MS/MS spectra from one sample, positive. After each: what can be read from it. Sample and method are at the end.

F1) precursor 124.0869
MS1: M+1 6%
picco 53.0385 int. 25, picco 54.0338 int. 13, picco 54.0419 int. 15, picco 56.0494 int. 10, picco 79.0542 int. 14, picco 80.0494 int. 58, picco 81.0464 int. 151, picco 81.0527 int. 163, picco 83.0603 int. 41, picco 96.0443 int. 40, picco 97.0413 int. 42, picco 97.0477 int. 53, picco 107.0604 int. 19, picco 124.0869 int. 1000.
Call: C6H10N3+; most likely C6H9N3 as [M+H]+. No structure assigned. Retention 75 s. Energy setting: 35.

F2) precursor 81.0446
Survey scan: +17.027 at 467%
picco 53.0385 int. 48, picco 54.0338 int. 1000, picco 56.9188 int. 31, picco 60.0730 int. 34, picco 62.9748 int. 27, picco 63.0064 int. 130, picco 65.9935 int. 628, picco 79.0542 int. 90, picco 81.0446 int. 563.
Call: Mass differences fit HCN to 54.0338. Low-mass fragments fit 54.0338 C3H4N+. No formula scored well. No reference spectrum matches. Retention 75 s. Energy setting: 35.

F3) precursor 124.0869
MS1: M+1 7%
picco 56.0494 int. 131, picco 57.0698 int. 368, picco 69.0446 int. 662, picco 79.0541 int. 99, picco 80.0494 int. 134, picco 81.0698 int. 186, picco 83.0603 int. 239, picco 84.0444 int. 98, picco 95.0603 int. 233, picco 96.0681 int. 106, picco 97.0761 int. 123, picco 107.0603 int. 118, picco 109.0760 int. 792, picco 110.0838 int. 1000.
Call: Composition C6H10N3+; not identified further. Retention 76 s. Energy setting: 35.
Peaks:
m/z 107.0603 C6H7N2+
m/z 97.0761 C5H9N2+
m/z 95.0603 C5H7N2+
m/z 83.0603 C4H7N2+
m/z 80.0494 C5H6N+
m/z 69.0446 C3H5N2+
m/z 57.0698 C4H9+
m/z 56.0494 C3H6N+

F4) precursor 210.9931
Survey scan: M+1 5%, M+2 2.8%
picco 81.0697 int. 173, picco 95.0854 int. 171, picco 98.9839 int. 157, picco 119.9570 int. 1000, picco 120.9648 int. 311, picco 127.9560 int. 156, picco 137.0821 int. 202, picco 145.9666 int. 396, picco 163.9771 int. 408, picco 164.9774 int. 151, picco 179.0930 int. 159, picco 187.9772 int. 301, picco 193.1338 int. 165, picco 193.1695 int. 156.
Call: Reads as inorganic or metal-containing ion. Retention 76 s. Energy setting: 35.

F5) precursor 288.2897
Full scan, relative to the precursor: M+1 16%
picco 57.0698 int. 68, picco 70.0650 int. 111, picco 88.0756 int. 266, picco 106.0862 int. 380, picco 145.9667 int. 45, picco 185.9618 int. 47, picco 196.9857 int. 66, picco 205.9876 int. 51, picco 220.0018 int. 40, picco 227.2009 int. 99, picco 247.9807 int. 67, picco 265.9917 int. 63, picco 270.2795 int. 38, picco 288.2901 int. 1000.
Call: Composition C17H38NO2+; not identified further. Retention 77 s. Energy setting: 35.
Ranked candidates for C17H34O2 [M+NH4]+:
Methyl hexadecanoate, CCCCCCCCCCCCCCCC(=O)OC 26%
FA 17:0, CCCCCCCCCCCCCCCCC(=O)O 19%
something else 55%
Peaks:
m/z 288.2901 precursor
m/z 270.2795 C17H36NO+
m/z 106.0862 C4H12NO2+
m/z 88.0756 C4H10NO+
m/z 70.0650 C4H8N+
m/z 57.0698 C4H9+

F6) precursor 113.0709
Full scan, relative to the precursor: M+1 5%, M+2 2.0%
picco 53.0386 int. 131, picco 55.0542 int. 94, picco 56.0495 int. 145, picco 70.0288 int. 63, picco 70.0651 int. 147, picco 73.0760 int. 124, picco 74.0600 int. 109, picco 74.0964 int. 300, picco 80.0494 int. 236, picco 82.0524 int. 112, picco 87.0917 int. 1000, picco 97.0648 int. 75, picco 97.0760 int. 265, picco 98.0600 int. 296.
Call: Tentative composition C5H9N2O+. Retention 77 s. Energy setting: 35.

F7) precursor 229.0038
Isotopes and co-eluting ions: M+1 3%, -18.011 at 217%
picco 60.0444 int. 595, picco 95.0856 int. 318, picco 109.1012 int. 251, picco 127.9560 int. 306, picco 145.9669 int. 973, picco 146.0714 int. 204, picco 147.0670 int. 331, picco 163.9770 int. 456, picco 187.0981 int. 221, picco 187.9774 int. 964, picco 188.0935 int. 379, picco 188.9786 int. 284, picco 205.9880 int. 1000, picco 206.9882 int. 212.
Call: Reads as inorganic or metal-containing ion. This scan alone may not settle the call. Retention 78 s. Energy setting: 35.

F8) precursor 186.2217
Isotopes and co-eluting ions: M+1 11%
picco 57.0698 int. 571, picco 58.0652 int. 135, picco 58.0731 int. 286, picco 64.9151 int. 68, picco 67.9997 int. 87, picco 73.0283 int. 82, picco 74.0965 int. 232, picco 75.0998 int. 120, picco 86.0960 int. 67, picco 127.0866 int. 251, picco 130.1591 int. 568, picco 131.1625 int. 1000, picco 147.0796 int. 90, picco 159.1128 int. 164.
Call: Composition C12H28N+; not identified further. Some main peaks are unassigned, so the spectrum may be mixed. Retention 78 s. Energy setting: 35.

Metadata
Source: Homo sapiens
Acquired on: Thermo Orbitrap Fusion Lumos Tribrid
Clinical group: leukemia
Method: HILIC positive mode
Material: pre-infusion CD19 CAR-T cells
Run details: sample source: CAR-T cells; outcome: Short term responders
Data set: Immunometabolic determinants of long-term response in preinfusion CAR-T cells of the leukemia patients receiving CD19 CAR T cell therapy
